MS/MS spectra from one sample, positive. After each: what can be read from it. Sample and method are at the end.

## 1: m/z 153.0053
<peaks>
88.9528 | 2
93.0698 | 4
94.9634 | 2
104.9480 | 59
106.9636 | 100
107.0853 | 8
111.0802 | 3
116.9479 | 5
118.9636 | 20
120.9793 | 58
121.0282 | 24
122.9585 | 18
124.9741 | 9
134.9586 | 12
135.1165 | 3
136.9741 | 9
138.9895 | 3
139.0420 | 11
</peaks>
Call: Reads as inorganic or metal-containing ion. (p = 0.80). Eluted at 19.3 min.

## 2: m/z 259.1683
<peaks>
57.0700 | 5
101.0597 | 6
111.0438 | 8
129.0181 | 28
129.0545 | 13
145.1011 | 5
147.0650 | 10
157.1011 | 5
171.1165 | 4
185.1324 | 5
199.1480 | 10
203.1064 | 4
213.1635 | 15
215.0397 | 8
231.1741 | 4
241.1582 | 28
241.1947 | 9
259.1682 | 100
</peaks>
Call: Tentative composition C15H24NaO2+. This ion alone may not settle the call. Eluted at 19.2 min.

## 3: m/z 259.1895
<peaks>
57.0700 | 29 C4H9+
101.0597 | 37 C5H9O2+ (loss of C9H18O2)
111.0440 | 37 C6H7O2+ (loss of C8H20O2)
129.0181 | 32
129.0545 | 76 C6H9O3+ (loss of C8H18O)
143.0701 | 18 C7H11O3+ (loss of C7H16O)
147.0650 | 62 C6H11O4+ (loss of C8H16)
157.1010 | 18 C12H13+ (loss of C2H14O4)
159.1166 | 18 C12H15+ (loss of C2H12O4)
171.1166 | 19 C13H15+ (loss of CH12O4)
173.1324 | 14 C13H17+ (loss of CH10O4)
185.1326 | 22
199.1480 | 43
213.1634 | 50
215.0397 | 27
241.1583 | 100
241.1949 | 28
245.0503 | 16
</peaks>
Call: Ion C14H27O4+, likely [M+H]+ of C14H26O4; structure open. (p = 0.86). Eluted at 19.2 min.
Chance of each structure for C14H26O4 [M+H]+: Diisobutyl adipate, CC(C)COC(=O)CCCCC(=O)OCC(C)C, p=0.27; dibutyladipate, CCCCOC(=O)CCCCC(=O)OCCCC, p=0.13; not listed, p=0.60

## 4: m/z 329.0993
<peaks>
57.0700 | 8 C4H9+
69.0335 | 57 C4H5O+
75.0263 | 3
85.0106 | 100 C4H5S+
98.9841 | 3
103.0212 | 2
114.9613 | 11 H4O3PS+
121.0318 | 3
130.9383 | 3
153.0132 | 7
198.9646 | 41 C4H8O3PS2+ (loss of C8H18O)
216.9750 | 8 C4H10O4PS2+ (loss of C8H16)
283.2053 | 2
297.1850 | 2
311.2007 | 5
</peaks>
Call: Ion C12H26O4PS2+, likely [M+H]+ of C12H25O4PS2; structure open. This ion alone may not settle the call. (p = 0.88). Eluted at 19.3 min.

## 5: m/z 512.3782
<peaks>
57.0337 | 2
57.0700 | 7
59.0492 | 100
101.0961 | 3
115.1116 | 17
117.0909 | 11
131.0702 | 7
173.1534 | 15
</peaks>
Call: Formula candidates: C25H54NO9+ 0.51. Top candidate: [M+NH4]+ of C25H50O9. If C25H54NO9+: assigned ions: 173.1534 C10H21O2+, 131.0702 C6H11O3+, 117.0909 C6H13O2+, 115.1116 C7H15O+, 59.0492 C3H7O+, 57.0700 C4H9+. Eluted at 19.3 min.

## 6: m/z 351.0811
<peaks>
118.9326 | 45
125.0031 | 19 C4H6NaOS+
136.9432 | 30
143.0136 | 100
174.9952 | 39
193.0058 | 45
207.0214 | 7 C5H13NaO3PS+ (loss of C7H12OS)
220.9462 | 5 C4H7NaO3PS2+ (loss of C8H18O)
238.9567 | 14 C4H9NaO4PS2+ (loss of C8H16)
295.0192 | 24 C8H17NaO4PS2+ (loss of C4H8)
333.1858 | 5
351.0816 | 10 C12H25NaO4PS2+ (precursor)
</peaks>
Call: Ion C12H25NaO4PS2+, likely [M+Na]+ of C12H25O4PS2; structure open. (p = 0.95). Eluted at 19.3 min.

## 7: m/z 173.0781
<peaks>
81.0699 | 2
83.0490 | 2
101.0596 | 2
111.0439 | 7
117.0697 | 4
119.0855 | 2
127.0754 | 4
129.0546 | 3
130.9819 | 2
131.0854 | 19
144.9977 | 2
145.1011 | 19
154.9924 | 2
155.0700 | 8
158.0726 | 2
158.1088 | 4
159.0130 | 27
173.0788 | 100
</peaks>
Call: No confident match or formula. Eluted at 19.2 min.

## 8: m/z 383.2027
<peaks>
69.0697 | 1 C5H9+
81.0697 | 1 C6H9+
95.0852 | 2 C7H11+
109.1008 | 2 C8H13+
121.1008 | 1 C9H13+
135.1164 | 1 C10H15+
147.1164 | 1 C11H15+
207.0626 | 1 C9H12NaO4+ (loss of C9H20O3)
225.0725 | 1 C9H14NaO5+ (loss of C9H18O2)
267.1197 | 11 C12H20NaO5+ (loss of C6H12O2)
281.1353 | 6 C13H22NaO5+ (loss of C5H10O2)
327.1407 | 19 C14H24NaO7+ (loss of C4H8)
337.2140 | 2
337.2512 | 1
351.1930 | 1
365.2098 | 4
365.2491 | 4
383.2016 | 100 C18H32NaO7+ (precursor)
</peaks>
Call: Likely Tributyl citrate, CCCCOC(=O)CC(O)(CC(=O)OCCCC)C(=O)OCCCC or a close isomer (C18H32O7, [M+Na]+). (p = 0.78). Eluted at 19.2 min.
Chance of each structure for C18H32O7 [M+Na]+: Tributyl citrate, CCCCOC(=O)CC(O)(CC(=O)OCCCC)C(=O)OCCCC, p=0.49; tris(2-methylpropyl) 2-hydroxypropane-1,2,3-tricarboxylate, CC(C)COC(=O)CC(O)(CC(=O)OCC(C)C)C(=O)OCC(C)C, p=0.18; CCCCOC(=O)CC(CCCC)(OCC(=O)O)C(=O)OCCCC, p=0.04; not listed, p=0.29

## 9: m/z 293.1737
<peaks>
69.0698 | 40 C5H9+
71.0855 | 39 C5H11+
81.0698 | 54 C6H9+
95.0857 | 44 C7H11+ (loss of C10H14O4)
109.1011 | 52 C8H13+ (loss of C9H12O4)
121.1011 | 42 C9H13+ (loss of C8H12O4)
123.1169 | 48 C9H15+ (loss of C8H10O4)
135.1167 | 38 C10H15+ (loss of C7H10O4)
149.0234 | 93 C8H5O3+ (loss of C9H20O)
195.1379 | 37 C12H19O2+ (loss of C5H6O2)
215.1797 | 37 C16H23+ (loss of CH2O4)
247.1483 | 47
247.2052 | 39
261.1836 | 38
275.1428 | 96
275.1794 | 36
275.1999 | 83
293.1726 | 100 C17H25O4+ (precursor)
</peaks>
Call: Ion C17H25O4+, likely [M+H]+ of C17H24O4; structure open. (p = 0.78). Eluted at 19.3 min.

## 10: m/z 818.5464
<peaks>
57.0336 | 3
59.0493 | 90 C3H7O+
87.0440 | 3
99.0804 | 2
103.0753 | 20 C5H11O2+
115.0753 | 3
117.0909 | 14 C6H13O2+
131.0702 | 100 C6H11O3+
175.1328 | 3
189.1120 | 3
</peaks>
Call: Tentative composition C39H80NO16+. (p = 0.58). Eluted at 19.1 min.

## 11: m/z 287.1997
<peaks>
81.0699 | 8 C6H9+
95.0855 | 11 C7H11+ (loss of C12H16O2)
109.1012 | 12 C8H13+ (loss of C11H14O2)
119.0854 | 8 C9H11+ (loss of C10H16O2)
147.1165 | 9 C11H15+ (loss of C8H12O2)
157.1010 | 8 C12H13+ (loss of C7H14O2)
159.1169 | 10 C12H15+ (loss of C7H12O2)
171.1169 | 7 C13H15+ (loss of C6H12O2)
185.1322 | 10 C14H17+ (loss of C5H10O2)
213.1635 | 11 C16H21+ (loss of C3H6O2)
227.1428 | 8 C16H19O+ (loss of C3H8O)
227.1791 | 17 C17H23+ (loss of C2H4O2)
241.1581 | 14 C17H21O+ (loss of C2H6O)
241.1950 | 17 C18H25+ (loss of CH2O2)
259.1689 | 11 C17H23O2+ (loss of C2H4)
269.1527 | 34
269.1893 | 26 C19H25O+ (loss of H2O)
287.1996 | 100 C19H27O2+ (precursor)
</peaks>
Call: The ion is C19H27O2+. (p = 0.99). Eluted at 19.1 min.

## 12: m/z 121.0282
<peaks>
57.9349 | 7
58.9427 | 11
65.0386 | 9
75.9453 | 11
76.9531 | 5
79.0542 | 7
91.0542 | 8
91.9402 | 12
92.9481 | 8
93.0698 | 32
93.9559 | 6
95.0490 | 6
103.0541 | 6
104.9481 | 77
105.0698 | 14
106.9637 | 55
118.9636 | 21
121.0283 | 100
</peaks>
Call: Tentative composition C7H5O2+. Much of the strong signal is not assigned to this ion. Eluted at 19.1 min.

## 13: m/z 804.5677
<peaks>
57.0336 | 6 C3H5O+
59.0492 | 100 C3H7O+
73.0283 | 26 C3H5O2+
103.0753 | 15 C5H11O2+
113.0595 | 6 C6H9O2+
115.0752 | 4 C6H11O2+
117.0909 | 18 C6H13O2+
131.0701 | 99 C6H11O3+
175.1327 | 4 C9H19O3+
189.1121 | 3
</peaks>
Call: [M+NH4]+ of C39H78O15; best candidate, uncertain: CC(O)COC(C)COC(C)COC(C)COC(C)COC(C)COC(C)COC(C)COC(C)COC(C)COC(C)COC(C)COCCC(=O)O. (p = 0.66). Eluted at 19.1 min.
Chance of each structure for C39H78O15 [M+NH4]+: CC(O)COC(C)COC(C)COC(C)COC(C)COC(C)COC(C)COC(C)COC(C)COC(C)COC(C)COC(C)COCCC(=O)O, p=0.66; not listed, p=0.34

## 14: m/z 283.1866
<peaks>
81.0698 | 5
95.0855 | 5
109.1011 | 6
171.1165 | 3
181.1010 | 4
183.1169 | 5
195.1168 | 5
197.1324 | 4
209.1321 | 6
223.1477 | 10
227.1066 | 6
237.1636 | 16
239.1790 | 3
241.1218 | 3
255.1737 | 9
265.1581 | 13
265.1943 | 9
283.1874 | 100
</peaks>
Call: Tentative composition C11H27N2O6+. The call may need more than this one scan. Eluted at 19.3 min.

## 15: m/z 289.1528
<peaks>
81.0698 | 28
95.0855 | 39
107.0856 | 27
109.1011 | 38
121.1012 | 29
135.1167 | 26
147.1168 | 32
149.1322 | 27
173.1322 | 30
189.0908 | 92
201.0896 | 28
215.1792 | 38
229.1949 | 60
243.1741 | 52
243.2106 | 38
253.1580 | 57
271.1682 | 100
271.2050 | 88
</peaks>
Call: Fragments with one fitting formula: 173.1322 C13H17+, 149.1322 C11H17+, 147.1168 C11H15+, 135.1167 C10H15+, 121.1012 C9H13+, 109.1011 C8H13+, 107.0856 C8H11+, 95.0855 C7H11+, 81.0698 C6H9+. Eluted at 19.2 min.

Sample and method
Acquired on: Q Exactive HF
This injection: extract: solid-phase extraction (HLB disk), acetonitrile/water 10:90; material: river surface water; method: LC-HRMS Q Exactive HF, positive mode; setting: river, Luxembourg monitoring
Study: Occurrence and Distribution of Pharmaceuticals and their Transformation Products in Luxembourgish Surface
